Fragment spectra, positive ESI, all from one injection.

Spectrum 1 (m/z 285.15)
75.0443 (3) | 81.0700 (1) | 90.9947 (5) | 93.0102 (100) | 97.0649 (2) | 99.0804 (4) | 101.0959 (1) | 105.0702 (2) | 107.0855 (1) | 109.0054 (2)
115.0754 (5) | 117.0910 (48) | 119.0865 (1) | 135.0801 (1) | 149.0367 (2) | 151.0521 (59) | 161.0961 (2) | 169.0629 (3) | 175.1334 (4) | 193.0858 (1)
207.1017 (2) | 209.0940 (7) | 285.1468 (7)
Small ions: 117.0910 C6H13O2+, 115.0754 C6H11O2+. Observed at 334 s.

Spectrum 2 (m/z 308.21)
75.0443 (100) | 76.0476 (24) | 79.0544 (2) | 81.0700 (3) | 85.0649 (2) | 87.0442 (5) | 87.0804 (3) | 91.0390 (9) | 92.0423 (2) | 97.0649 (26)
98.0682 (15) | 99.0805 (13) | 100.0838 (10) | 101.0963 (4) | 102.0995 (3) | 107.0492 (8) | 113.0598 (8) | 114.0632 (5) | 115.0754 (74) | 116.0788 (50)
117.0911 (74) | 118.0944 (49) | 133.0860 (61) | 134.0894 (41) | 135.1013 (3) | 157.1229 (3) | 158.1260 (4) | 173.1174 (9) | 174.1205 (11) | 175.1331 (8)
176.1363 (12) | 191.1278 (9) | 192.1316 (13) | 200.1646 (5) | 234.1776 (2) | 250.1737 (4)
Small ions: 117.0911 C6H13O2+, 115.0754 C6H11O2+, 107.0492 C7H7O+, 99.0805 C6H11O+, 97.0649 C6H9O+, 91.0390 C3H7O3+, 87.0442 C4H7O2+, 75.0443 C3H7O2+. Observed at 335 s.

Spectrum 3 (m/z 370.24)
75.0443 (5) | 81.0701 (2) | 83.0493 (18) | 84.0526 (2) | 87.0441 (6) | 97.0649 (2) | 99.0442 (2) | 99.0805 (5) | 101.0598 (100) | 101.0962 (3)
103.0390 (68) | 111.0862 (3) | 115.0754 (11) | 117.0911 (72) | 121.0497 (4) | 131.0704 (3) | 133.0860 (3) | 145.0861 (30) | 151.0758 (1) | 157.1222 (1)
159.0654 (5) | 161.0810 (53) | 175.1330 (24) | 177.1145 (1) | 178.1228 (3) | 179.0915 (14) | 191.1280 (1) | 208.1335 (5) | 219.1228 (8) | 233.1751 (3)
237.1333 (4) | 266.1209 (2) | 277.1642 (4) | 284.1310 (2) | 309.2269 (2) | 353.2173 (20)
Small ions: 145.0861 C7H13O3+, 117.0911 C6H13O2+, 115.0754 C6H11O2+, 103.0390 C4H7O3+, 101.0598 C5H9O2+, 87.0441 C4H7O2+, 83.0493 C5H7O+, 75.0443 C3H7O2+. Observed at 336 s.

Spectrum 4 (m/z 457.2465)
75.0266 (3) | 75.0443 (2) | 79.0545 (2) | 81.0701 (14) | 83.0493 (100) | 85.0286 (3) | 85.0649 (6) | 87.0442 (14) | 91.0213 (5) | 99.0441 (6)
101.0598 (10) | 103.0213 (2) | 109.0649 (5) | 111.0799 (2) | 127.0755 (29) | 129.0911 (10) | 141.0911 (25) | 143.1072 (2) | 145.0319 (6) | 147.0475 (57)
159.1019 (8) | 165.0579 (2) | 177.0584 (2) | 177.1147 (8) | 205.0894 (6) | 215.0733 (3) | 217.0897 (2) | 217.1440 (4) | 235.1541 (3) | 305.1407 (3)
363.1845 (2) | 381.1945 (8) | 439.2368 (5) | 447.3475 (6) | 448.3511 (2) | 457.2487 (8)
Small ions: 159.1019 C8H15O3+, 141.0911 C8H13O2+, 129.0911 C7H13O2+, 127.0755 C7H11O2+, 101.0598 C5H9O2+, 99.0441 C5H7O2+, 87.0442 C4H7O2+, 85.0649 C5H9O+, 83.0493 C5H7O+, 81.0701 C6H9+. Observed at 337 s.

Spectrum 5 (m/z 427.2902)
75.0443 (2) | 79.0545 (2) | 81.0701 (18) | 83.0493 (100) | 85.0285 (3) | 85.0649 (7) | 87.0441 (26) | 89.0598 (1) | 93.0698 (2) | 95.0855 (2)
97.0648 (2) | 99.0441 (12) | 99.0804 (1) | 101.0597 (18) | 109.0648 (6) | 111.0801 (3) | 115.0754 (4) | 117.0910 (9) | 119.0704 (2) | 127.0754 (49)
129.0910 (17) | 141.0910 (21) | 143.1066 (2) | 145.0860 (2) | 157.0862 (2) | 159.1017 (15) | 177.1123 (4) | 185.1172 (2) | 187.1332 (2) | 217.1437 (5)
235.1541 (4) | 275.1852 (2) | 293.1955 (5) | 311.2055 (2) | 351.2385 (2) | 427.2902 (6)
Small ions: 159.1017 C8H15O3+, 141.0910 C8H13O2+, 129.0910 C7H13O2+, 127.0754 C7H11O2+, 117.0910 C6H13O2+, 109.0648 C7H9O+, 101.0597 C5H9O2+, 99.0441 C5H7O2+, 87.0441 C4H7O2+, 85.0649 C5H9O+, 83.0493 C5H7O+, 81.0701 C6H9+. Observed at 338 s.

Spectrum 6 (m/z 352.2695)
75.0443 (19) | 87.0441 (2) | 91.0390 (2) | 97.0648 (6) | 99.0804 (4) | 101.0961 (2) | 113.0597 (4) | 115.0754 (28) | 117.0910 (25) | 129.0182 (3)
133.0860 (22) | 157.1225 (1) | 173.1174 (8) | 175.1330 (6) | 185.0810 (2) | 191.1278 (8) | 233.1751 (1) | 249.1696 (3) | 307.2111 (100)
Small ions: 133.0860 C6H13O3+, 117.0910 C6H13O2+, 115.0754 C6H11O2+, 97.0648 C6H9O+, 75.0443 C3H7O2+. Observed at 339 s.

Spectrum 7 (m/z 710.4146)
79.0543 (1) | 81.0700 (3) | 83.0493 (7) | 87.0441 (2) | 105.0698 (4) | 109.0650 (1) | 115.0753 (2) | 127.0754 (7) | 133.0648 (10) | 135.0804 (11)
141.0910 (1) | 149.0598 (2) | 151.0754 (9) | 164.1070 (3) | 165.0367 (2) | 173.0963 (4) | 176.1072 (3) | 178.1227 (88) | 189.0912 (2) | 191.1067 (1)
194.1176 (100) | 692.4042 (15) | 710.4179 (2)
Small ions: 135.0804 C9H11O+, 127.0754 C7H11O2+, 83.0493 C5H7O+. Observed at 339 s.

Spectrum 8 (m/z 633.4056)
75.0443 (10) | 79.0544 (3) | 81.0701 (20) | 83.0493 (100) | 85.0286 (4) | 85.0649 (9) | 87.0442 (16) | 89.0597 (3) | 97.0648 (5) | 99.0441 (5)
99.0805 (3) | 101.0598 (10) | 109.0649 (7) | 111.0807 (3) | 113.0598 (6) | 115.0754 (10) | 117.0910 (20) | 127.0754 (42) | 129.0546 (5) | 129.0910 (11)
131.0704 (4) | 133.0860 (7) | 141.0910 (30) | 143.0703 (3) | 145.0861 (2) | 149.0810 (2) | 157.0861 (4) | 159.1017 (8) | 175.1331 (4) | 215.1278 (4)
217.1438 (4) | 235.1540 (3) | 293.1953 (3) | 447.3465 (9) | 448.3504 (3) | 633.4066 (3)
Small ions: 159.1017 C8H15O3+, 141.0910 C8H13O2+, 133.0860 C6H13O3+, 129.0910 C7H13O2+, 127.0754 C7H11O2+, 117.0910 C6H13O2+, 115.0754 C6H11O2+, 113.0598 C6H9O2+, 109.0649 C7H9O+, 101.0598 C5H9O2+, 99.0441 C5H7O2+, 97.0648 C6H9O+, 87.0442 C4H7O2+, 85.0649 C5H9O+, 83.0493 C5H7O+, 81.0701 C6H9+, 75.0443 C3H7O2+. Observed at 340 s.

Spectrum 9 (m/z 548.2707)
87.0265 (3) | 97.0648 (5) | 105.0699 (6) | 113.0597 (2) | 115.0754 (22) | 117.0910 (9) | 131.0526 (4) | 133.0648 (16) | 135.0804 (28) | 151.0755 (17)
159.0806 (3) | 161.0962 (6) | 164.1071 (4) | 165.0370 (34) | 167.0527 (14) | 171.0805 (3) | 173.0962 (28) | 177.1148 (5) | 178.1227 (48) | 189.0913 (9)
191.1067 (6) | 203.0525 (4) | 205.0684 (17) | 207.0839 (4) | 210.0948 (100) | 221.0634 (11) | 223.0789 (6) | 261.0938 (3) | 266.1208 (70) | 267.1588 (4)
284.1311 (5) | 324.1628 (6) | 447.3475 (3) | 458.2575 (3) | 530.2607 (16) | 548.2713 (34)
Small ions: 135.0804 C9H11O+, 117.0910 C6H13O2+, 115.0754 C6H11O2+, 105.0699 C8H9+. Observed at 341 s.

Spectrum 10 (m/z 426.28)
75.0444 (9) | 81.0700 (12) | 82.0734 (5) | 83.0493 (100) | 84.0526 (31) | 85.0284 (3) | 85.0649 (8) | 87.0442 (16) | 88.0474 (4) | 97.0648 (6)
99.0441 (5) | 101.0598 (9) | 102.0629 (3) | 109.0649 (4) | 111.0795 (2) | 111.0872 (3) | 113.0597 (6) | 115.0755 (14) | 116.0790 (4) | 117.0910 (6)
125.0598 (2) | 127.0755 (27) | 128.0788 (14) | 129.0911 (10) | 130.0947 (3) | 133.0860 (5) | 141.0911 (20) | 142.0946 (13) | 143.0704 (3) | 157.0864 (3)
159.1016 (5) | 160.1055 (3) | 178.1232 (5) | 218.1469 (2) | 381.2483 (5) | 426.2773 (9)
Small ions: 141.0911 C8H13O2+, 129.0911 C7H13O2+, 127.0755 C7H11O2+, 117.0910 C6H13O2+, 115.0755 C6H11O2+, 113.0597 C6H9O2+, 101.0598 C5H9O2+, 97.0648 C6H9O+, 87.0442 C4H7O2+, 85.0649 C5H9O+, 83.0493 C5H7O+, 81.0700 C6H9+, 75.0444 C3H7O2+. Observed at 341 s.

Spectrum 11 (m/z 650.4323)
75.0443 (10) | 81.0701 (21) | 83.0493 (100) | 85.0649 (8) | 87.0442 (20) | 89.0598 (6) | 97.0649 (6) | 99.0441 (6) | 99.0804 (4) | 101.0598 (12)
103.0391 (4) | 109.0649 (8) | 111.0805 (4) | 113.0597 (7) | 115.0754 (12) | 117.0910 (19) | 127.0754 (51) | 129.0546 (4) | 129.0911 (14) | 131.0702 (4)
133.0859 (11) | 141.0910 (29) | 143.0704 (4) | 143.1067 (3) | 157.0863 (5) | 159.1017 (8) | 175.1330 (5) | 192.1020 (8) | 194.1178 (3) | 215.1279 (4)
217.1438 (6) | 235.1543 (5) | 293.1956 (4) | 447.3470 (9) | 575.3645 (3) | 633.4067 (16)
Small ions: 159.1017 C8H15O3+, 157.0863 C8H13O3+, 141.0910 C8H13O2+, 129.0911 C7H13O2+, 127.0754 C7H11O2+, 117.0910 C6H13O2+, 115.0754 C6H11O2+, 113.0597 C6H9O2+, 109.0649 C7H9O+, 101.0598 C5H9O2+, 99.0441 C5H7O2+, 97.0649 C6H9O+, 89.0598 C4H9O2+, 87.0442 C4H7O2+, 85.0649 C5H9O+, 83.0493 C5H7O+, 81.0701 C6H9+, 75.0443 C3H7O2+. Observed at 341 s.

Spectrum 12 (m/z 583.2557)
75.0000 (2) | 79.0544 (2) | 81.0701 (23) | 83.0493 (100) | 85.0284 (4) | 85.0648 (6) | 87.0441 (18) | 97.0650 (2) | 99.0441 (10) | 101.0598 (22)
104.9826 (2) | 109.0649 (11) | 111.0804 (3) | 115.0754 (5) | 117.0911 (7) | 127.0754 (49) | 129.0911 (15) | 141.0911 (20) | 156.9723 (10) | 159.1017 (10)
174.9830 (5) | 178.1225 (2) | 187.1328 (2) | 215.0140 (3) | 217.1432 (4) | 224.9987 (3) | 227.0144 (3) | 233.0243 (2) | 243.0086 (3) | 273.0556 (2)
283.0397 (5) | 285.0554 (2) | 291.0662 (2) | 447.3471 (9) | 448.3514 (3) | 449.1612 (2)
Small ions: 159.1017 C8H15O3+, 141.0911 C8H13O2+, 129.0911 C7H13O2+, 127.0754 C7H11O2+, 117.0911 C6H13O2+, 109.0649 C7H9O+, 101.0598 C5H9O2+, 99.0441 C5H7O2+, 87.0441 C4H7O2+, 85.0648 C5H9O+, 83.0493 C5H7O+, 81.0701 C6H9+. Observed at 342 s.

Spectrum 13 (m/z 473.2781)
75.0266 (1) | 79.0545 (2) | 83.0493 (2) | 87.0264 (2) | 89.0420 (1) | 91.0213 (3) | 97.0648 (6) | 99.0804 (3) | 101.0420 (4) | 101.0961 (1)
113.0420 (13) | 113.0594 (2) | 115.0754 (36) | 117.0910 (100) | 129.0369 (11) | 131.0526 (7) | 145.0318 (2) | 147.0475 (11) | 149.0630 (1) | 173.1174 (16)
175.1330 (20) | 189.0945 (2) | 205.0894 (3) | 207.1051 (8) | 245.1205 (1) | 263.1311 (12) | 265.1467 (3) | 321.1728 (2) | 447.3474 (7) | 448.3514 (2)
Small ions: 173.1174 C9H17O3+, 117.0910 C6H13O2+, 115.0754 C6H11O2+, 97.0648 C6H9O+. Observed at 343 s.

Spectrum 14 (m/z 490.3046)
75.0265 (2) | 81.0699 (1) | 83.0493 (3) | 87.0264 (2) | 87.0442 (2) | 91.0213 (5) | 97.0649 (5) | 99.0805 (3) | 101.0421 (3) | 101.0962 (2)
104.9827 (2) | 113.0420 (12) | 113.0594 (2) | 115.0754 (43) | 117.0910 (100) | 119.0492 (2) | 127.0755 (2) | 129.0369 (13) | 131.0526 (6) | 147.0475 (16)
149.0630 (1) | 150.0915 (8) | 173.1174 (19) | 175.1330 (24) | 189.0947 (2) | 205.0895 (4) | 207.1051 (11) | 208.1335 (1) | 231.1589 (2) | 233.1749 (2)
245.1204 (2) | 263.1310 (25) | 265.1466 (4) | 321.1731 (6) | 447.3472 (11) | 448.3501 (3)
Small ions: 173.1174 C9H17O3+, 150.0915 C9H12NO+, 117.0910 C6H13O2+, 115.0754 C6H11O2+. Observed at 343 s.

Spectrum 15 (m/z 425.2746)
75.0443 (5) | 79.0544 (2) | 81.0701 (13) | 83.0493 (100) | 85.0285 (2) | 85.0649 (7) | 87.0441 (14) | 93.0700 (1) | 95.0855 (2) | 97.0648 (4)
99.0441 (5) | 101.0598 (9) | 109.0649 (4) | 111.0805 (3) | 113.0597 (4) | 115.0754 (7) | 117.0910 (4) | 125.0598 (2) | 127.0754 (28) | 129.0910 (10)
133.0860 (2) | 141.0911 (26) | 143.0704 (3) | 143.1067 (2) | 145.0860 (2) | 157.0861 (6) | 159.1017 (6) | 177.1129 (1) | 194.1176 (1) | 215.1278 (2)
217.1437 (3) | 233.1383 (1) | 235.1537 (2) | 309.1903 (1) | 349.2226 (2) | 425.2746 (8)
Small ions: 159.1017 C8H15O3+, 157.0861 C8H13O3+, 141.0911 C8H13O2+, 129.0910 C7H13O2+, 127.0754 C7H11O2+, 115.0754 C6H11O2+, 101.0598 C5H9O2+, 99.0441 C5H7O2+, 87.0441 C4H7O2+, 85.0649 C5H9O+, 83.0493 C5H7O+, 81.0701 C6H9+, 75.0443 C3H7O2+. Observed at 345 s.

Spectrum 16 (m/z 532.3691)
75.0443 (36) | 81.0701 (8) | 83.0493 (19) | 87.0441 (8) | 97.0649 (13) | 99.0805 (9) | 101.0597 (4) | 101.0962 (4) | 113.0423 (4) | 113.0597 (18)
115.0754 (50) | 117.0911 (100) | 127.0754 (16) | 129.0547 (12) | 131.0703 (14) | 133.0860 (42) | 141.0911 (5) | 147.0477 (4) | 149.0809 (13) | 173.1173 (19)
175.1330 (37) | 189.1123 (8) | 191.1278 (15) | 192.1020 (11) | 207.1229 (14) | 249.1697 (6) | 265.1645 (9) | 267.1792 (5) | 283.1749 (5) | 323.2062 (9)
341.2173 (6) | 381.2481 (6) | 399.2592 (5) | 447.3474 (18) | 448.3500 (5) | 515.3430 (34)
Small ions: 141.0911 C8H13O2+, 133.0860 C6H13O3+, 131.0703 C6H11O3+, 129.0547 C6H9O3+, 127.0754 C7H11O2+, 117.0911 C6H13O2+, 115.0754 C6H11O2+, 113.0597 C6H9O2+, 99.0805 C6H11O+, 97.0649 C6H9O+, 87.0441 C4H7O2+, 83.0493 C5H7O+, 81.0701 C6H9+, 75.0443 C3H7O2+. Observed at 346 s.

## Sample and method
Source given for the study: environmental samples
Instrument: Q Exactive
Preparation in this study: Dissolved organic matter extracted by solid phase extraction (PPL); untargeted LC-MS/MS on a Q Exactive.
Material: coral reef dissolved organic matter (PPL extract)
Extract: solid phase extraction PPL
Setting: coral reef incubation experiment
Project: Coral reef DOM - REACTOME Hawaii 2017
